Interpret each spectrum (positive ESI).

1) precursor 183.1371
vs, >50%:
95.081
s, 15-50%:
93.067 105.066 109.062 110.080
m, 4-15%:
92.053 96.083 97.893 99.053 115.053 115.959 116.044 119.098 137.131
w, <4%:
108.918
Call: Ion formula probably C11H19O2+. Some main peaks are unassigned, so the spectrum may be mixed. tR 20.8 min.

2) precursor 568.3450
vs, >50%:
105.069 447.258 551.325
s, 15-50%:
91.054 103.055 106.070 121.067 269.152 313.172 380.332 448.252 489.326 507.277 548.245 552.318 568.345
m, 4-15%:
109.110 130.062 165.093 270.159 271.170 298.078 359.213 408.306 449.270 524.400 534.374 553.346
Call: Formula candidates: C30H50NO9+, score 0.11. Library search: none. tR 19.7 min.

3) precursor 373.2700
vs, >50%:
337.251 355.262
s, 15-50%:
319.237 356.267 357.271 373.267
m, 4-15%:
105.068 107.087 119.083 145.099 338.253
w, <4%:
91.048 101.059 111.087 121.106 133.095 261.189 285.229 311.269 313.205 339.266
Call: Ion formula probably C24H37O3+. A better scan would help confirm this. tR 20.6 min.
Peak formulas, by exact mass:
  105.068: C8H9+
  107.087: C8H11+
  119.083: C9H11+
  145.099: C11H13+
  319.237: C24H31+ loss of 3 H2O
  337.251: C24H33O+ loss of 2 H2O
  355.262: C24H35O2+ loss of H2O

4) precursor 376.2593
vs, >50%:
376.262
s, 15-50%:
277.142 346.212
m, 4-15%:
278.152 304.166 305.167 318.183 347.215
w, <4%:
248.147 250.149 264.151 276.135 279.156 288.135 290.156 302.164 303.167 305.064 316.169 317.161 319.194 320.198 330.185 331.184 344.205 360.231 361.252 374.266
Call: Formula candidates: C21H34N3O3+, score 0.19; C26H34NO+, score 0.09. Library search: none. tR 19.3 min.

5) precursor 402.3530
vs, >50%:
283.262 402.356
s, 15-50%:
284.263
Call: Likely 2-hexadecanoyloxyethyl-bis(2-hydroxyethyl)-methylazanium, CCCCCCCCCCCCCCCC(=O)OCC[N+](C)(CCO)CCO or a close isomer (C23H48NO4, [M]+). tR 20.5 min.
Peak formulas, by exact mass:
  283.262: C18H35O2+
  402.356: C23H48NO4+ (precursor)
Candidates, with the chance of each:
  2-hexadecanoyloxyethyl-bis(2-hydroxyethyl)-methylazanium, CCCCCCCCCCCCCCCC(=O)OCC[N+](C)(CCO)CCO as [M]+ (70%)
  2-[2-[2-(methylamino)ethoxy]ethoxy]ethyl hexadecanoate, CCCCCCCCCCCCCCCC(=O)OCCOCCOCCNC as [M+H]+ (3%)
  none of these (27%)

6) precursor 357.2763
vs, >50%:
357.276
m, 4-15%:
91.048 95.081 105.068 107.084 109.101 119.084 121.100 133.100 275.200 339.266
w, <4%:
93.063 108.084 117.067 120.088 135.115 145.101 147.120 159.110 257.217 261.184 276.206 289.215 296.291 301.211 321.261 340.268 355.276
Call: Ion formula probably C24H37O2+. tR 19.9 min.
Peak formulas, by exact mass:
  105.068: C8H9+
  107.084: C8H11+
  109.101: C8H13+
  119.084: C9H11+
  121.100: C9H13+
  133.100: C10H13+
  135.115: C10H15+
  145.101: C11H13+
  261.184: C17H25O2+ loss of C7H12
  275.200: C18H27O2+ loss of C6H10
  289.215: C19H29O2+ loss of C5H8
  301.211: C20H29O2+ loss of C4H8
  339.266: C24H35O+ loss of H2O
  357.276: C24H37O2+ (precursor)

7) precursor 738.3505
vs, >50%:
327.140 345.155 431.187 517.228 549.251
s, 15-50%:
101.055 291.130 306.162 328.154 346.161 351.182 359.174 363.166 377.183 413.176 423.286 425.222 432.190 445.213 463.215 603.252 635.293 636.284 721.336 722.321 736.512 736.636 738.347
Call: Formula candidates: C40H52NO12+, score 0.14. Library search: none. tR 20.7 min.

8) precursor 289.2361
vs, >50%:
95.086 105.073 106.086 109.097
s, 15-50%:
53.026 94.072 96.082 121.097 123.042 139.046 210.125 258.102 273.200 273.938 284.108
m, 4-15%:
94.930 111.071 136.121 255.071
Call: No formula scored well. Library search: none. tR 20.0 min.

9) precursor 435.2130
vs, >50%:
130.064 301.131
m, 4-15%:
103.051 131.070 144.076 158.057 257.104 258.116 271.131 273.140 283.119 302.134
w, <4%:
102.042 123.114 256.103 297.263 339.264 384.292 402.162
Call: Formula candidates: C22H31N2O7+, score 0.14. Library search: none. tR 21.0 min.

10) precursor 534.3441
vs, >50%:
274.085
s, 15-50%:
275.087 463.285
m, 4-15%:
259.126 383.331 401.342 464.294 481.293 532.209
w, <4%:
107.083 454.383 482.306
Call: Formula candidates: C27H52NO7S+, score 0.13. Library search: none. tR 20.3 min.

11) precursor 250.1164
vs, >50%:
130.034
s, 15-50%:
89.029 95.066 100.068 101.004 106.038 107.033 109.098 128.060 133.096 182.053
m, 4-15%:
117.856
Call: Losses from the precursor: C5H8 to 182.053, C2H8NO4P to 109.098. No formula scored well. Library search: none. tR 19.4 min.

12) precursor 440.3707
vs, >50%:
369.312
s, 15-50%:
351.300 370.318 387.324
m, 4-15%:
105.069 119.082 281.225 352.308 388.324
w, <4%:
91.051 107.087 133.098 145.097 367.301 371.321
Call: Tentatively CC(CCC(C)(C)O)C1CCC2C3C(O)CC4CC(O)CCC4(C)C3CC(O)C12C or a related isomer (C26H46O4, [M+NH4]+). tR 21.0 min.
Peak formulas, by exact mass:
  105.069: C8H9+
  351.300: C26H39+ loss of H11NO4
  369.312: C26H41O+ loss of H9NO3
  387.324: C26H43O2+ loss of 2 H2O + NH3
Candidates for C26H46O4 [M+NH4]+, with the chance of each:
  CC(CCC(C)(C)O)C1CCC2C3C(O)CC4CC(O)CCC4(C)C3CC(O)C12C (23%)
  CCC(O)CCC(C)C1CCC2C3C(O)CC4CC(O)CCC4(C)C3CC(O)C12C (10%)
  none of these (67%)

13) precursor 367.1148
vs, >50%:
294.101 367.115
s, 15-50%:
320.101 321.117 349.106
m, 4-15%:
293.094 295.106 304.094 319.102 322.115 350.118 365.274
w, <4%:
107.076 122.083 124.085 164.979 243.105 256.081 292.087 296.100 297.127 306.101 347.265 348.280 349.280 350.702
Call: Formula candidates: C17H23N2O3S2+, score 0.31. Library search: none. tR 19.1 min.

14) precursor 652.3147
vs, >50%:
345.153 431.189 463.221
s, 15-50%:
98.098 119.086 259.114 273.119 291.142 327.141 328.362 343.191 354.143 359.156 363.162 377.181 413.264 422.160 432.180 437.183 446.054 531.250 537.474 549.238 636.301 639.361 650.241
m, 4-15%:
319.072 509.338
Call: Small ions: 98.098 C6H12N+. Formula candidates: C36H46NO10+, score 0.12. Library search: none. tR 19.6 min.

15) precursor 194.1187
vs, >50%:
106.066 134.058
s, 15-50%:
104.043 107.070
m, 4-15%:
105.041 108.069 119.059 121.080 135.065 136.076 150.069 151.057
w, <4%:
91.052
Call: C11H16NO2+; most likely C11H15NO2 as [M+H]+. No structure assigned. tR 19.1 min.
Peak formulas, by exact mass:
  106.066: C7H8N+ loss of C4H8O2
  134.058: C8H8NO+ loss of C3H8O
  136.076: C8H10NO+ loss of C3H6O

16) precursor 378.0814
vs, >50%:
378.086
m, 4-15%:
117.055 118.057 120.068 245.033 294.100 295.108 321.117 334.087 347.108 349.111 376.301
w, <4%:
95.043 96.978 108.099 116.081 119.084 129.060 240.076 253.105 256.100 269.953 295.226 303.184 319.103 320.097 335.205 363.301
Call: Ion formula probably C21H13N3NaO3+. Another ion of the same compound would help confirm this. tR 19.1 min.

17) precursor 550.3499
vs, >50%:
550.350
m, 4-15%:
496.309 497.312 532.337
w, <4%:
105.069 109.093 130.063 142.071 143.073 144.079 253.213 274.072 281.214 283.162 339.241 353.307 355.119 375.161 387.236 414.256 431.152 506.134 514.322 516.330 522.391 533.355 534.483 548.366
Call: Losses from the precursor: H2O to 532.337, 2 H2O to 514.322. Formula candidates: C29H48N3O7+, score 0.31. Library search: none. tR 19.3 min.

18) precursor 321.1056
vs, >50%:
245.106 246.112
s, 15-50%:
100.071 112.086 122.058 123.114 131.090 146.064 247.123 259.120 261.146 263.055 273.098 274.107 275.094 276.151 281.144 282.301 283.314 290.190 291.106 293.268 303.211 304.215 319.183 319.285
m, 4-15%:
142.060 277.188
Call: Losses from the precursor: CH4S to 273.098. Formula candidates: C19H17N2OS+, score 0.09. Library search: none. tR 20.1 min.

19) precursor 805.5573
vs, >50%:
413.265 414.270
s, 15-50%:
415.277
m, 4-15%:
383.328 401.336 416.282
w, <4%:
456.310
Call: Ion formula probably C48H78NaO8+. Another ion of the same compound would help confirm this. tR 20.6 min.

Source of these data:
Sample origin: Bacteria (unidentified marine isolate)
MS platform: micrOTOF-Q II
Preparation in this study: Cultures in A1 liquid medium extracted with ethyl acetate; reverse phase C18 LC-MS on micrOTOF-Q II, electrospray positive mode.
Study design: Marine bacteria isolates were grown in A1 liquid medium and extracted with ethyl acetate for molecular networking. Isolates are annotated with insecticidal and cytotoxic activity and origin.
Sample: insecticidal activity class: C; extract: ethyl acetate; material: bacterial culture extract; medium: A1 liquid medium; method: C18 reverse phase, ESI positive, micrOTOF-Q II
Dataset: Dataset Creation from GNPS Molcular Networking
